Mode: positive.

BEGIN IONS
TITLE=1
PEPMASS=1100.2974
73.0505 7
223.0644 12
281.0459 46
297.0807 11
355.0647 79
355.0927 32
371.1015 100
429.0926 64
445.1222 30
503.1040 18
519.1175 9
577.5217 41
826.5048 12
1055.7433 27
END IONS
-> Reads as siloxane background ion. RT 636 s.

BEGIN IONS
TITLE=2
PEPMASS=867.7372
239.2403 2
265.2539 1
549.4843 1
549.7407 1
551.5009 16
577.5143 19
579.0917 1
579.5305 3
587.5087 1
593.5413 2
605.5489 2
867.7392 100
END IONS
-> Ion formula probably C54H100NaO6+. RT 635 s.
Peak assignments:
- m/z 867.7392 C54H100NaO6+ precursor
- m/z 579.5305 C35H72NaO4+
- m/z 577.5143 C35H70NaO4+
- m/z 549.4843 C33H66NaO4+
- m/z 265.2539 C18H33O+

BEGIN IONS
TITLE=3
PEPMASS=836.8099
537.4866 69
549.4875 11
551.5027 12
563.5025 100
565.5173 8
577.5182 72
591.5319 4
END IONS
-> Ion formula probably C53H106NO5+. RT 630 s.

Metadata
Run type: pooled QC
Title: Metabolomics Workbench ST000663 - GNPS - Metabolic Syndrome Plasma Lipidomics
